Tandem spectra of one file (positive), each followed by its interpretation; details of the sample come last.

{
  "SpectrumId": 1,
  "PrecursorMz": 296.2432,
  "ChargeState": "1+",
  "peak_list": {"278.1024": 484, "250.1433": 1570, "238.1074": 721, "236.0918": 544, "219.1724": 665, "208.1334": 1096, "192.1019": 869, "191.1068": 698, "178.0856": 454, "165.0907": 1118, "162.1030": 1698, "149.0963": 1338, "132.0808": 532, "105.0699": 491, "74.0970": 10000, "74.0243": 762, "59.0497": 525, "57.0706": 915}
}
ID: Fragments with one fitting formula: 74.0970 C4H12N+, 74.0243 C2H4NO2+, 59.0497 C3H7O+. Eluted at 2.4 min.

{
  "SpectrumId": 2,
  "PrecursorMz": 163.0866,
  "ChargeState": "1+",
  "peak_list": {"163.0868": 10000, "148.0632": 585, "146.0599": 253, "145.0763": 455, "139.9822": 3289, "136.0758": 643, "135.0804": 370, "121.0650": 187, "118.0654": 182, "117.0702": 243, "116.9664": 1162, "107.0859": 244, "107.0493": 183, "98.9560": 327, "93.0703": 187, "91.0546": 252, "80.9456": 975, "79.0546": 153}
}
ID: Best ion formula, uncertain: C9H11N2O+. Eluted at 2.4 min.

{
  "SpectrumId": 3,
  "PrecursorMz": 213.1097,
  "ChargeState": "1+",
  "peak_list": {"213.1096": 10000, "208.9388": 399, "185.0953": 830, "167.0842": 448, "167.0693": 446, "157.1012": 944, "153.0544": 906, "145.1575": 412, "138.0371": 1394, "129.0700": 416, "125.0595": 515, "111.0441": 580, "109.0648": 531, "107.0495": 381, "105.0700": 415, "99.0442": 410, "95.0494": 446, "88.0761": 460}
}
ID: Precursor loses C2H6O to 167.0693. Fragments with one fitting formula: 88.0761 C4H10NO+. Eluted at 2.4 min.

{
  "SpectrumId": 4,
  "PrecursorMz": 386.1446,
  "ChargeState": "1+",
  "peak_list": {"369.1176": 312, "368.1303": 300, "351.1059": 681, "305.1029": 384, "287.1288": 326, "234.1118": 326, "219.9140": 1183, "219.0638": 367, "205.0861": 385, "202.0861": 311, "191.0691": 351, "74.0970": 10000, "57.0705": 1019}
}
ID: Best ion formula, uncertain: C17H24NO9+. This scan alone may not settle the call. Eluted at 2.4 min.
Assigned peaks: m/z 57.0705 C4H9+

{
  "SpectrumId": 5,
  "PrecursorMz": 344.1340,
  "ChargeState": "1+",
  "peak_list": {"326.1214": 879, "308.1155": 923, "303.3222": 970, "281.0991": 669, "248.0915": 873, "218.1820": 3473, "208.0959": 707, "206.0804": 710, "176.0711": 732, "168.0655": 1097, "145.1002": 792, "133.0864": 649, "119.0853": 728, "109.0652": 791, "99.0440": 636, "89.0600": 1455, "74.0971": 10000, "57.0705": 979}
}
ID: Best ion formula, uncertain: C15H22NO8+. Eluted at 2.4 min.
Assigned peaks: m/z 57.0705 C4H9+; m/z 74.0971 C4H12N+; m/z 89.0600 C4H9O2+; m/z 99.0440 C5H7O2+; m/z 109.0652 C7H9O+; m/z 119.0853 C9H11+; m/z 133.0864 C6H13O3+; m/z 168.0655 C8H10NO3+ (C7H12O5 lost); m/z 176.0711 C10H10NO2+ (C5H12O6 lost); m/z 248.0915 C13H14NO4+ (C2H8O4 lost)

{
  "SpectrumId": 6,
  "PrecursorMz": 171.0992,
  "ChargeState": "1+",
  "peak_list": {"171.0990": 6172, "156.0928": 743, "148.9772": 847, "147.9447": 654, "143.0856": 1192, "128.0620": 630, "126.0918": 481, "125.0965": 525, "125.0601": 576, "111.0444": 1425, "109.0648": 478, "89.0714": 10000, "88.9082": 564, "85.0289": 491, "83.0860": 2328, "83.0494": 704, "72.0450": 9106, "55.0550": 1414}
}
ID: Fragments with one fitting formula: 125.0601 C7H9O2+, 111.0444 C6H7O2+. Eluted at 2.4 min.

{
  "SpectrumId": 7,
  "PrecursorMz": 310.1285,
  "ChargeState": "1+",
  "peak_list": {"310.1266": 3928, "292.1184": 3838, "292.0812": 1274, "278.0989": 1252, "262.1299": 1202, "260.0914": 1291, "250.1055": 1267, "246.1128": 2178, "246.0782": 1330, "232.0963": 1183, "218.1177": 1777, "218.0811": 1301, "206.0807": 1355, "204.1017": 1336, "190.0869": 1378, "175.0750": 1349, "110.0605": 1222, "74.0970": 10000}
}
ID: C15H20NO6+; most likely C15H19NO6 as [M+H]+. No structure assigned. Eluted at 2.5 min.
Assigned peaks: m/z 74.0970 C4H12N+; m/z 110.0605 C6H8NO+; m/z 175.0750 C11H11O2+ (C4H9NO4 lost); m/z 190.0869 C11H12NO2+ (C4H8O4 lost); m/z 204.1017 C12H14NO2+ (C3H6O4 lost); m/z 218.0811 C12H12NO3+ (C3H8O3 lost); m/z 218.1177 C13H16NO2+ (C2H4O4 lost); m/z 246.1128 C14H16NO3+ (CH2O2 + H2O lost); m/z 292.1184 C15H18NO5+ (H2O lost); m/z 310.1266 precursor

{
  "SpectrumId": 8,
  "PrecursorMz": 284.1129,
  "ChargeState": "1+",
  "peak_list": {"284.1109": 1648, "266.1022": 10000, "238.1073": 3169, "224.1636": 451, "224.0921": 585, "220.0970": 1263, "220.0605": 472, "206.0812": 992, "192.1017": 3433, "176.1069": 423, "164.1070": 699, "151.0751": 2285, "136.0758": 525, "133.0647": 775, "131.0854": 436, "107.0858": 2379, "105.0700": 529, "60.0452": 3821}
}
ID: C13H18NO6+; most likely C13H17NO6 as [M+H]+. No structure assigned. Eluted at 2.5 min.
Assigned peaks: m/z 60.0452 C2H6NO+; m/z 105.0700 C8H9+ (C5H9NO6 lost); m/z 107.0858 C8H11+ (C5H7NO6 lost); m/z 131.0854 C10H11+ (C3H7NO6 lost); m/z 133.0647 C9H9O+ (C4H9NO5 lost); m/z 136.0758 C8H10NO+ (C5H8O5 lost); m/z 151.0751 C9H11O2+ (C4H7NO4 lost); m/z 164.1070 C10H14NO+ (C3H4O5 lost); m/z 176.1069 C11H14NO+ (C2H4O5 lost); m/z 192.1017 C11H14NO2+ (C2H4O4 lost); m/z 206.0812 C11H12NO3+ (C2H6O3 lost); m/z 220.0605 C11H10NO4+ (C2H8O2 lost); m/z 220.0970 C12H14NO3+ (CH2O2 + H2O lost); m/z 224.0921 C11H14NO4+ (C2H4O2 lost); m/z 238.1073 C12H16NO4+ (CH2O2 lost); m/z 266.1022 C13H16NO5+ (H2O lost); m/z 284.1109 precursor

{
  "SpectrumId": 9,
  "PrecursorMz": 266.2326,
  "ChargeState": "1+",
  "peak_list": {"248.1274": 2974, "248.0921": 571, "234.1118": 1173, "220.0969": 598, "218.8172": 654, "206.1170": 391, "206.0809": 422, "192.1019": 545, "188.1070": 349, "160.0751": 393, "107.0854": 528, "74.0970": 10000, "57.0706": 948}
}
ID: Best ion formula, uncertain: C13H32NO4+. The call may need more than this one scan. Eluted at 2.5 min.
Assigned peaks: m/z 57.0706 C4H9+; m/z 107.0854 C8H11+ (C5H21NO4 lost)

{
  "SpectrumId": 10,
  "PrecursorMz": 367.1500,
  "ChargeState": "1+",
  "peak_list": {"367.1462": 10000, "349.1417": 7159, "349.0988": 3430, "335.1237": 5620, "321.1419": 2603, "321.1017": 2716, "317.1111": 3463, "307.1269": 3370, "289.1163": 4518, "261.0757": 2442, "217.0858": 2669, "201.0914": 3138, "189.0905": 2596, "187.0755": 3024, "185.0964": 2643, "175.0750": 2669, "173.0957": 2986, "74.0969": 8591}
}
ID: Precursor loses CH4O to 335.1237. Fragments with one fitting formula: 74.0969 C4H12N+. Eluted at 2.5 min.

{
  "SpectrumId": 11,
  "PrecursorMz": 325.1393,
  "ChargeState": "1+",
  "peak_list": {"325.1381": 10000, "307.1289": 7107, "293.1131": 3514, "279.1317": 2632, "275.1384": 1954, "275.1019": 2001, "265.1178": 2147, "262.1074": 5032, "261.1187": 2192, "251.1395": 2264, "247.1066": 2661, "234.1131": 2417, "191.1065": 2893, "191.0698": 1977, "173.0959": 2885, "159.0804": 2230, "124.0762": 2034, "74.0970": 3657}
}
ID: Precursor loses H2O to 307.1289, CH4O to 293.1131, C2H2O3 to 251.1395. Fragments with one fitting formula: 124.0762 C7H10NO+, 74.0970 C4H12N+. Eluted at 2.5 min.

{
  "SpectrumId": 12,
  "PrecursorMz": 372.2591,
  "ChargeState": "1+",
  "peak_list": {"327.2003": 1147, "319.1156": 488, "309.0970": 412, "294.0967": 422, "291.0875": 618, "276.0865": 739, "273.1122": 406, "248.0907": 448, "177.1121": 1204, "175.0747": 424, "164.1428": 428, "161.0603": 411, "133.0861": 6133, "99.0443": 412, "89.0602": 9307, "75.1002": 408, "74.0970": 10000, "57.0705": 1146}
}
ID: Best ion formula, uncertain: C16H38NO8+. Eluted at 2.5 min.
Assigned peaks: m/z 57.0705 C4H9+; m/z 89.0602 C4H9O2+; m/z 99.0443 C5H7O2+; m/z 133.0861 C6H13O3+; m/z 161.0603 C10H9O2+; m/z 177.1121 C8H17O4+ (C8H21NO4 lost)

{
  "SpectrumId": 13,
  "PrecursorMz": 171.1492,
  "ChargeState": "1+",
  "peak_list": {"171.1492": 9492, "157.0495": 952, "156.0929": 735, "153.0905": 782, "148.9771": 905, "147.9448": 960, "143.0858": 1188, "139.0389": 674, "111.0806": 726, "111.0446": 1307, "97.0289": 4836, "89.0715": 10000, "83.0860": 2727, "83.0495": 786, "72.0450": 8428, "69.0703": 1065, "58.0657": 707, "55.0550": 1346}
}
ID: C9H19N2O+; most likely C9H18N2O as [M+H]+. No structure assigned. This scan alone may not settle the call. Eluted at 2.5 min.
Chance of each structure for C9H18N2O [M+H]+: 3-Cyclohexyl-1,1-dimethylurea, CN(C)C(=O)NC1CCCCC1: 39%; not listed: 61%
Assigned peaks: m/z 55.0550 C4H7+ (C5H12N2O lost); m/z 58.0657 C3H8N+ (C6H11NO lost); m/z 69.0703 C5H9+ (C4H10N2O lost); m/z 72.0450 C3H6NO+ (C6H13N lost); m/z 83.0495 C5H7O+ (C4H12N2 lost); m/z 83.0860 C6H11+ (C3H8N2O lost); m/z 89.0715 C3H9N2O+ (C6H10 lost); m/z 111.0806 C7H11O+ (C2H8N2 lost); m/z 171.1492 precursor

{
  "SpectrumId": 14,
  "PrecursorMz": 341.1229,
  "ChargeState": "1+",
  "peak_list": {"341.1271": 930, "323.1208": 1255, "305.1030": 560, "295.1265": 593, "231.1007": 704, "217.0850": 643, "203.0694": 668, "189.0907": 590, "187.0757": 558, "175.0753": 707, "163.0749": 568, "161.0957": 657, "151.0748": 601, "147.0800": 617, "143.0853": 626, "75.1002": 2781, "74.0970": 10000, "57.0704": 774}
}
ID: Best ion formula, uncertain: C16H21O8+. This scan alone may not settle the call. Much of the strong signal is not assigned to this ion. Eluted at 2.6 min.

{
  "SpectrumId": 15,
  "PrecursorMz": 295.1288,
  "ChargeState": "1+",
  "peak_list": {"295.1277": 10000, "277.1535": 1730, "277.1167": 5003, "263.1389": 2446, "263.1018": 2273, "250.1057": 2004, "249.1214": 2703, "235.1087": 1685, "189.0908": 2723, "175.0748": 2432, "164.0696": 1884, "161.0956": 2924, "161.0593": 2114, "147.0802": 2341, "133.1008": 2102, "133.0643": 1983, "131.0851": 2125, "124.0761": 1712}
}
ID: Precursor loses C2H4O2 to 235.1087. Fragments with one fitting formula: 124.0761 C7H10NO+. Eluted at 2.6 min.

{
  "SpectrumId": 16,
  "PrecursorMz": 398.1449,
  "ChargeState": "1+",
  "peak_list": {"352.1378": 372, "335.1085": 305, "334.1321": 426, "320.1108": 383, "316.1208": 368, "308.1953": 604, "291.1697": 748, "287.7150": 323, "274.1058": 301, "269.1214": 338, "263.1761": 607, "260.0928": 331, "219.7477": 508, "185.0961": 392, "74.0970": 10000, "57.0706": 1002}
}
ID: Best ion formula, uncertain: C18H24NO9+. This scan alone may not settle the call. Eluted at 2.6 min.
Assigned peaks: m/z 57.0706 C4H9+; m/z 74.0970 C4H12N+

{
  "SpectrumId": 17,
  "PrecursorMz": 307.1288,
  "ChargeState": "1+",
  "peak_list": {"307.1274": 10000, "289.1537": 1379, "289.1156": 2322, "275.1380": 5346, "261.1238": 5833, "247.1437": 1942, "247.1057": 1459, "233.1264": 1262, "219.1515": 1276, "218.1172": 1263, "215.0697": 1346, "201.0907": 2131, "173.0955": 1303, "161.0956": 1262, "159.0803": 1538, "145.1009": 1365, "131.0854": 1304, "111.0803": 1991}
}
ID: Best ion formula, uncertain: C15H19N2O5+. This scan alone may not settle the call. Eluted at 2.6 min.
Assigned peaks: m/z 111.0803 C7H11O+ (C8H8N2O4 lost); m/z 131.0854 C10H11+ (C5H8N2O5 lost); m/z 145.1009 C11H13+ (C4H6N2O5 lost); m/z 159.0803 C11H11O+ (C4H8N2O4 lost); m/z 201.0907 C13H13O2+ (C2H6N2O3 lost); m/z 218.1172 C13H16NO2+ (C2H3NO3 lost); m/z 261.1238 C14H17N2O3+ (CH2O2 lost); m/z 307.1274 precursor

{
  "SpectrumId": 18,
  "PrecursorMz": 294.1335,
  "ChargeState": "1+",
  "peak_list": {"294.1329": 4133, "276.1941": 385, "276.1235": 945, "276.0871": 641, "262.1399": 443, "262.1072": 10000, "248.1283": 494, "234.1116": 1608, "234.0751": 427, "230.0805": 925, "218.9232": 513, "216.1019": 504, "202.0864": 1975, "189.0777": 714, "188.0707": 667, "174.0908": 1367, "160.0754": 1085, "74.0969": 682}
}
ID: The ion is C15H20NO5+. This scan alone may not settle the call. Eluted at 2.6 min.

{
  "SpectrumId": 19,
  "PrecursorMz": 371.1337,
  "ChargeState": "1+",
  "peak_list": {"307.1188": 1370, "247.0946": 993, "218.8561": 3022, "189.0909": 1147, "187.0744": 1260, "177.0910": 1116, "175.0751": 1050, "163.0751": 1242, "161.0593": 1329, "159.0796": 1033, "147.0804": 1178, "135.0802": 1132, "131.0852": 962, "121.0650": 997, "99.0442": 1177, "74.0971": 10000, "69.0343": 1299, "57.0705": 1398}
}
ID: Best ion formula, uncertain: C17H23O9+. Eluted at 2.7 min.

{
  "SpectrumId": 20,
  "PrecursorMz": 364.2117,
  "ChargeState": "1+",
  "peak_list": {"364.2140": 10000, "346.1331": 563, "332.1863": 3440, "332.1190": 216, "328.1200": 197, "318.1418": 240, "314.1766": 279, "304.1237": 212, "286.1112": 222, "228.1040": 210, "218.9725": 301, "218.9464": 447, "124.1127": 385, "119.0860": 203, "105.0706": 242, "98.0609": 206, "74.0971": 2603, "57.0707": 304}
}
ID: Best ion formula, uncertain: C20H30NO5+. Eluted at 2.7 min.
Assigned peaks: m/z 57.0707 C4H9+; m/z 74.0971 C4H12N+; m/z 98.0609 C5H8NO+; m/z 105.0706 C8H9+; m/z 119.0860 C9H11+; m/z 124.1127 C8H14N+; m/z 314.1766 C19H24NO3+ (CH6O2 lost); m/z 332.1863 C19H26NO4+ (CH4O lost); m/z 364.2140 precursor

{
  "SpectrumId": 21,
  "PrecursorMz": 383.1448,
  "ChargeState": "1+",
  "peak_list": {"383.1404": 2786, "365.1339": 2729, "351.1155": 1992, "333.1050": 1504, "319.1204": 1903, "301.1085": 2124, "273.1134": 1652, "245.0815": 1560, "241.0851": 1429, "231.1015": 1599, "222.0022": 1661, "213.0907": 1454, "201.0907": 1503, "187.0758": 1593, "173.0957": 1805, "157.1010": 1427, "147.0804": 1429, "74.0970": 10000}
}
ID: Best ion formula, uncertain: C17H23N2O8+. This ion alone may not settle the call. Eluted at 2.7 min.
Assigned peaks: m/z 74.0970 C4H12N+; m/z 147.0804 C10H11O+; m/z 157.1010 C12H13+; m/z 173.0957 C12H13O+; m/z 187.0758 C12H11O2+ (C5H12N2O6 lost); m/z 201.0907 C13H13O2+ (C4H10N2O6 lost); m/z 213.0907 C14H13O2+ (C3H10N2O6 lost); m/z 231.1015 C14H15O3+ (C3H8N2O5 lost); m/z 245.0815 C14H13O4+ (C3H10N2O4 lost); m/z 273.1134 C16H17O4+ (CH6N2O4 lost)

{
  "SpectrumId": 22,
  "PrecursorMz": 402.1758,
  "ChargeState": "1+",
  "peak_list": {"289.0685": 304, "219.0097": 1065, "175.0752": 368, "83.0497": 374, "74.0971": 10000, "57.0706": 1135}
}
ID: Best ion formula, uncertain: C18H28NO9+. Eluted at 2.7 min.
Assigned peaks: m/z 57.0706 C4H9+; m/z 74.0971 C4H12N+

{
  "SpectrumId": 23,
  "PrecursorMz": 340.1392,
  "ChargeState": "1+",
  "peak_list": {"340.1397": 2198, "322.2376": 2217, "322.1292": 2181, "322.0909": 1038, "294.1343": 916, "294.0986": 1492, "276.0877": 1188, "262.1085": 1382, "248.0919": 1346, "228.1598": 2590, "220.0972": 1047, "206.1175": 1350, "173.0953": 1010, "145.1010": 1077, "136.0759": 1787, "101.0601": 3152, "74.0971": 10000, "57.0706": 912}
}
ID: The ion is C16H22NO7+. This scan alone may not settle the call. Eluted at 2.7 min.
Assigned peaks: m/z 57.0706 C4H9+; m/z 74.0971 C4H12N+; m/z 101.0601 C5H9O2+; m/z 136.0759 C8H10NO+; m/z 145.1010 C11H13+ (C5H9NO7 lost); m/z 206.1175 C12H16NO2+ (C4H6O5 lost); m/z 220.0972 C12H14NO3+ (C4H8O4 lost); m/z 248.0919 C13H14NO4+ (C3H8O3 lost); m/z 262.1085 C14H16NO4+ (C2H6O3 lost); m/z 276.0877 C14H14NO5+ (C2H8O2 lost); m/z 294.0986 C14H16NO6+ (C2H6O lost); m/z 294.1343 C15H20NO5+ (CH2O2 lost); m/z 322.1292 C16H20NO6+ (H2O lost); m/z 340.1397 precursor

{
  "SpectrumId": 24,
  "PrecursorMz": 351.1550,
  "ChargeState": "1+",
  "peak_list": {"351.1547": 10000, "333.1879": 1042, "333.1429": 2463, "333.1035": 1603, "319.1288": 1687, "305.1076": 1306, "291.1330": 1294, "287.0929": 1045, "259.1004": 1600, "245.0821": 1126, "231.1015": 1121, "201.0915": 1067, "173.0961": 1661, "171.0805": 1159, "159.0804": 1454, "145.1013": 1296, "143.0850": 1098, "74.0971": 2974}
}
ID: Best ion formula, uncertain: C17H23N2O6+. This scan alone may not settle the call. Eluted at 2.7 min.
Assigned peaks: m/z 74.0971 C4H12N+; m/z 143.0850 C11H11+; m/z 145.1013 C11H13+; m/z 159.0804 C11H11O+ (C6H12N2O5 lost); m/z 171.0805 C12H11O+ (C5H12N2O5 lost); m/z 173.0961 C12H13O+ (C5H10N2O5 lost); m/z 201.0915 C13H13O2+ (C4H10N2O4 lost); m/z 231.1015 C14H15O3+ (C3H8N2O3 lost); m/z 245.0821 C14H13O4+ (C3H10N2O2 lost); m/z 287.0929 C16H15O5+ (CH8N2O lost); m/z 351.1547 precursor

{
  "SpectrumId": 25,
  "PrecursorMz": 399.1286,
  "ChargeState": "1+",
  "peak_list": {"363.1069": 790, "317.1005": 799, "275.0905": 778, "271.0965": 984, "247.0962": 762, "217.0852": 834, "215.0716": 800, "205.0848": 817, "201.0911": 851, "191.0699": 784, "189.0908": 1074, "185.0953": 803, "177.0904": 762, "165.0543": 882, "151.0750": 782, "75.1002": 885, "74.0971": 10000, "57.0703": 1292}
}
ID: Best ion formula, uncertain: C18H23O10+. This scan alone may not settle the call. Much of the strong signal is not assigned to this ion. Eluted at 2.7 min.

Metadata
Source given for the study: environmental samples
Instrument: Q Exactive
Material: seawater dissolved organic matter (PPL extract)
Setting: CTD cast seawater
Method: LC-MS/MS positive mode, Q Exactive
Dataset: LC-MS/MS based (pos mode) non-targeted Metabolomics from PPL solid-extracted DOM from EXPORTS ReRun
